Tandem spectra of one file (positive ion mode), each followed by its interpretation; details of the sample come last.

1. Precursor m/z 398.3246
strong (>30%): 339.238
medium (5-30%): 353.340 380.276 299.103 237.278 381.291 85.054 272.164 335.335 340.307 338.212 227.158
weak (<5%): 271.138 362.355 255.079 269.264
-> Best ion formula, uncertain: C23H44NO4+. Retention 882 s.

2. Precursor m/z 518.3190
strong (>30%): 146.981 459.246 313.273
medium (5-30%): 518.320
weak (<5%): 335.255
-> Likely formula C24H50NO7P ([M+Na]+, ion C24H50NNaO7P+). Retention 885 s.
Assigned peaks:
  146.981 C2H5NaO4P+
  313.273 C19H37O3+
  459.246 C21H41NaO7P+ (loss of C3H9N)
  518.320 precursor

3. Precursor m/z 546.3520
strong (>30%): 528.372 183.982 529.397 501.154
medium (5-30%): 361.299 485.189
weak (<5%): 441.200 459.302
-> Best ion formula, uncertain: C28H53NO7P+. This scan alone may not settle the call. Much of the strong signal is not assigned to this ion. Retention 891 s.

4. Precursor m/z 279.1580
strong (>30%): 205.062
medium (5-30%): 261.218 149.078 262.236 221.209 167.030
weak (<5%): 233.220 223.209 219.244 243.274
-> Composition C16H23O4+; not identified further. This scan alone may not settle the call. Much of the strong signal is not assigned to this ion. Retention 901 s.

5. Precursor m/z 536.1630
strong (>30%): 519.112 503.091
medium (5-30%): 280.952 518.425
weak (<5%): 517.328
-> Likely siloxane background ion. This scan alone may not settle the call. Retention 905 s.

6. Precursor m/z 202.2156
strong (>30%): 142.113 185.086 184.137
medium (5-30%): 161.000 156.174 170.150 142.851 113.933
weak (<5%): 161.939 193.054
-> Best ion formula, uncertain: C12H28NO+. Much of the strong signal is not assigned to this ion. Retention 906 s.

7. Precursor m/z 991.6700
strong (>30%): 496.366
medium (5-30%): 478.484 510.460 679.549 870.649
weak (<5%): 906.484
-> Tentatively the lipid LPC 16:0 or its isomer PC O-16:0 (C24H50NO7P, [2M+H]+). This ion alone may not settle the call. Retention 910 s.

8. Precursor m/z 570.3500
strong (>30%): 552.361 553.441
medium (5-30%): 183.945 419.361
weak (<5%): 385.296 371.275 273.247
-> Composition C30H53NO7P+; not identified further. This scan alone may not settle the call. Much of the strong signal is not assigned to this ion. Retention 920 s.

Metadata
Source: Mus musculus
Instrument: LTQ Orbitrap Velos
Method: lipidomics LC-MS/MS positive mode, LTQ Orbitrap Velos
Time: 4 days
Material: lung
Project: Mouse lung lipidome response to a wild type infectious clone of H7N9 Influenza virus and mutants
Tags: omics, lipidomics, H7N9
MassIVE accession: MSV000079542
